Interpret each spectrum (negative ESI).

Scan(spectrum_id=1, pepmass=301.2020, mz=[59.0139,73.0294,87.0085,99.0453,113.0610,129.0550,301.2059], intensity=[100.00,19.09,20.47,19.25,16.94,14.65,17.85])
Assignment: Ion formula probably C16H29O5-. The spectrum may be mixed. tR 9.1 min. Energy setting: 30.
Fragment ions: m/z 59.0139 C2H3O2-; m/z 73.0294 C3H5O2-; m/z 87.0085 C3H3O3-; m/z 99.0453 C5H7O2-; m/z 113.0610 C6H9O2- (loss of C10H20O3); m/z 129.0550 C6H9O3- (loss of C10H20O2)

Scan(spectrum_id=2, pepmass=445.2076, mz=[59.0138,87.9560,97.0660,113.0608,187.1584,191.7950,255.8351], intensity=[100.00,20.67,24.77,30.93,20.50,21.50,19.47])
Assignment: Ion formula probably C21H33O10-. The spectrum may be mixed. tR 9.1 min. Energy setting: 30.
Fragment ions: m/z 59.0138 C2H3O2-; m/z 97.0660 C6H9O-; m/z 113.0608 C6H9O2-

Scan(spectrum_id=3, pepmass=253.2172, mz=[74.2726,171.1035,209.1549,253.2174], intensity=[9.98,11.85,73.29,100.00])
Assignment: The ion is C16H29O2-. Class: Fatty Acyls. May be an in-source fragment. The spectrum may be mixed. tR 9.1 min. Energy setting: 30.
Fragment ions: m/z 209.1549 C13H21O2- (loss of C3H8); m/z 253.2174 precursor

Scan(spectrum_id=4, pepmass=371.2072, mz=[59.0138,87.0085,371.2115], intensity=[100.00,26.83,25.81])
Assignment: Ion formula probably C19H31O7-. The spectrum may be mixed. tR 9.1 min. Energy setting: 30.
Fragment ions: m/z 59.0138 C2H3O2-; m/z 87.0085 C3H3O3-; m/z 371.2115 precursor

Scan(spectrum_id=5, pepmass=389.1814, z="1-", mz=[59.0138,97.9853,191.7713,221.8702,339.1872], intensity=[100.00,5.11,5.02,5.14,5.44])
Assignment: Ion formula probably C18H29O9-. The spectrum may be mixed. tR 9.1 min. Energy setting: 30.
Fragment ions: m/z 59.0138 C2H3O2-

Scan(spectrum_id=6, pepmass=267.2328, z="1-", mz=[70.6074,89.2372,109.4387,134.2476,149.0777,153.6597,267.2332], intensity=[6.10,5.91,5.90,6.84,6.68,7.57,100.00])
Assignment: Ion formula probably C17H31O2-. A better scan would help confirm this. tR 9.1 min. Energy setting: 30.

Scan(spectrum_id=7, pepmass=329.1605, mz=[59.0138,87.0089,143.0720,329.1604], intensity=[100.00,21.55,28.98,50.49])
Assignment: Ion formula probably C16H25O7-. A better scan would help confirm this. The spectrum may be mixed. tR 9.1 min. Energy setting: 30.
Fragment ions: m/z 59.0138 C2H3O2-; m/z 87.0089 C3H3O3-; m/z 143.0720 C7H11O3- (loss of C9H14O4); m/z 329.1604 precursor

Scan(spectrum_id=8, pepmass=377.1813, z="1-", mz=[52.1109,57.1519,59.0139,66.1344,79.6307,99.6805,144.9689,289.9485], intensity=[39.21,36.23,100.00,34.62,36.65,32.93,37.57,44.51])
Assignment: Ion formula probably C17H29O9-. Some main peaks are unassigned, so the spectrum may be mixed. The spectrum may be mixed. tR 9.1 min. Energy setting: 30.

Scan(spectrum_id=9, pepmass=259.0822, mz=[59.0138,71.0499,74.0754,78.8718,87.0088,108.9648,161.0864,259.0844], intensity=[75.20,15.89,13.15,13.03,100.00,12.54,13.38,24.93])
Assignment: Ion formula probably C11H15O7-. The spectrum may be mixed. tR 9.1 min. Energy setting: 30.
Fragment ions: m/z 59.0138 C2H3O2-; m/z 71.0499 C4H7O- (loss of C7H8O6); m/z 87.0088 C3H3O3- (loss of C8H12O4); m/z 259.0844 precursor
Chance of each structure for C11H16O7 [M-H]-: 0.10 CC(=O)C1(O)OC(C)C(O)(C(C)=O)C1(O)C(C)=O; 0.04 O=C1CC(O)(C(=O)O)CC(=O)OCCCCCO1; 0.04 CC(=O)OC1C(C)OC(O)(C(C)=O)C1(O)C(C)=O; 0.82 other

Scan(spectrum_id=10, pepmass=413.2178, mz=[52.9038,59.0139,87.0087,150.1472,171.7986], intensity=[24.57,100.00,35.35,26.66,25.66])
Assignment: Ion formula probably C21H33O8-. The spectrum may be mixed. tR 9.1 min. Energy setting: 30.
Fragment ions: m/z 59.0139 C2H3O2-; m/z 87.0087 C3H3O3-
Chance of each structure for C20H32O6 [M+HCOO]-: 0.26 Platenolide A, CCC1CC(C)C(=O)C=CC=CCC(C)OC(=O)CC(O)C(OC)C1O; 0.74 other

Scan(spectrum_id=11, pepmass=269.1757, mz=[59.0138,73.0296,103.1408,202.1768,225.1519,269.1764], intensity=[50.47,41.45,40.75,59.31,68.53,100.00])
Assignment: Ion formula probably C15H25O4-. The spectrum may be mixed. tR 9.1 min. Energy setting: 30.

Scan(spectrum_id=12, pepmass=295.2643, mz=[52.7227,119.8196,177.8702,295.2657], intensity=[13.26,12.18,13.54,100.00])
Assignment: Ion formula probably C19H35O2-. A better scan would help confirm this. The spectrum may be mixed. tR 9.1 min. Energy setting: 30.

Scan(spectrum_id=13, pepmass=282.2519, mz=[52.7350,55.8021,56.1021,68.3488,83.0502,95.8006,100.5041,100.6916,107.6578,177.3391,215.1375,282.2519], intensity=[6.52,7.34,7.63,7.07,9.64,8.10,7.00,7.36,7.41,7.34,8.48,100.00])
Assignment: Ion formula probably C18H33O2-. What was isolated is the M+1 isotope of that ion. tR 9.1 min. Energy setting: 30.

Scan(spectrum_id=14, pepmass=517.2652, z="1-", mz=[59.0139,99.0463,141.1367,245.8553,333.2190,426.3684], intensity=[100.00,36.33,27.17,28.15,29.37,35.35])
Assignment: Ion formula probably C25H41O11-. This ion alone may not settle the call. The spectrum may be mixed. tR 9.1 min. Energy setting: 30.

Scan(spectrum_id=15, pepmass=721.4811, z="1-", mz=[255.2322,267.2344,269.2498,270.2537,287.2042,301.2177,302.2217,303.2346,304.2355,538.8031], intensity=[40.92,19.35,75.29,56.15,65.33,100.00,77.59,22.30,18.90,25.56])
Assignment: Ion formula probably C41H70O8P-. A better scan would help confirm this. tR 9.1 min. Energy setting: 30.

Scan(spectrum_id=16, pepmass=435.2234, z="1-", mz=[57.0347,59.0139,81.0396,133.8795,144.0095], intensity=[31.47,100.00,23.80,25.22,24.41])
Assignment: Ion formula probably C20H35O10-. A better scan would help confirm this. tR 9.1 min. Energy setting: 30.
Fragment ions: m/z 57.0347 C3H5O-; m/z 59.0139 C2H3O2-

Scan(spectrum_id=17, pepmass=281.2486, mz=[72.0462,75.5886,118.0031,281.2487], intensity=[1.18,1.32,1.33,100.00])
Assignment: Ion formula probably C18H33O2-. A better scan would help confirm this. tR 9.1 min. Energy setting: 30.

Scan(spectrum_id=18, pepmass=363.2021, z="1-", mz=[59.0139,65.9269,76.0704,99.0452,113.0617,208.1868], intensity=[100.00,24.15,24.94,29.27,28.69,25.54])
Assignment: The ion is C17H31O8-. A better scan would help confirm this. The spectrum may be mixed. tR 9.1 min. Energy setting: 30.
Fragment ions: m/z 59.0139 C2H3O2-; m/z 99.0452 C5H7O2-; m/z 113.0617 C6H9O2-

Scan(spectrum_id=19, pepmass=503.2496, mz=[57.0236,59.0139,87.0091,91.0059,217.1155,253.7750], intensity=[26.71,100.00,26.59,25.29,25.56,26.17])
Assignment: Ion formula probably C24H39O11-. This ion alone may not settle the call. The spectrum may be mixed. tR 9.1 min. Energy setting: 30.
Fragment ions: m/z 59.0139 C2H3O2-; m/z 87.0091 C3H3O3-

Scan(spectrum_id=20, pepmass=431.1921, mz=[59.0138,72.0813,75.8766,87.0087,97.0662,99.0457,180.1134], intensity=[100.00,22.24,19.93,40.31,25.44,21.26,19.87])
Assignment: Ion formula probably C20H31O10-. The spectrum may be mixed. tR 9.1 min. Energy setting: 30.
Fragment ions: m/z 59.0138 C2H3O2-; m/z 87.0087 C3H3O3-; m/z 97.0662 C6H9O-; m/z 99.0457 C5H7O2-

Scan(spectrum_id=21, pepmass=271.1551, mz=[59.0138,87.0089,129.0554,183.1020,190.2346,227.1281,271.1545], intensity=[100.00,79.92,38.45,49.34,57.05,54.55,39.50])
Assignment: Ion formula probably C14H23O5-. The spectrum may be mixed. tR 9.1 min. Energy setting: 30.
Fragment ions: m/z 59.0138 C2H3O2-; m/z 87.0089 C3H3O3- (loss of C11H20O2); m/z 129.0554 C6H9O3- (loss of C8H14O2); m/z 183.1020 C10H15O3- (loss of C4H8O2); m/z 227.1281 C12H19O4- (loss of C2H4O); m/z 271.1545 precursor

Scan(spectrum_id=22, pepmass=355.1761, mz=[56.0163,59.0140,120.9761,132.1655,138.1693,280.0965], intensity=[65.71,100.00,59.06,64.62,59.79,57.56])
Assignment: Ion formula probably C18H27O7-. A better scan would help confirm this. The spectrum may be mixed. tR 9.1 min. Energy setting: 30.

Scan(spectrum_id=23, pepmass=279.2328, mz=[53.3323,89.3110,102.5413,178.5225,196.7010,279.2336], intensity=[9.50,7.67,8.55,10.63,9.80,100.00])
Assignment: The ion is C18H31O2-. A better scan would help confirm this. tR 9.1 min. Energy setting: 30.

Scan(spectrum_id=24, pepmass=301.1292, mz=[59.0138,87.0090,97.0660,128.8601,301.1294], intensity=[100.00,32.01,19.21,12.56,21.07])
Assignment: Ion formula probably C14H21O7-. The spectrum may be mixed. tR 9.1 min. Energy setting: 30.
Fragment ions: m/z 59.0138 C2H3O2-; m/z 87.0090 C3H3O3-; m/z 97.0660 C6H9O-; m/z 301.1294 precursor

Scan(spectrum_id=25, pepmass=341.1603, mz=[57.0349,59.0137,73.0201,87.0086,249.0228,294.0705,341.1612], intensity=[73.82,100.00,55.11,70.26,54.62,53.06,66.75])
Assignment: Ion formula probably C17H25O7-. The spectrum may be mixed. tR 9.1 min. Energy setting: 30.
Fragment ions: m/z 57.0349 C3H5O-; m/z 59.0137 C2H3O2-; m/z 87.0086 C3H3O3-; m/z 341.1612 precursor

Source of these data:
Acquired on: Thermo Orbitrap ID-X Tribrid
Method: negative mode lipidomics, C18
Run type: pooled QC
Sample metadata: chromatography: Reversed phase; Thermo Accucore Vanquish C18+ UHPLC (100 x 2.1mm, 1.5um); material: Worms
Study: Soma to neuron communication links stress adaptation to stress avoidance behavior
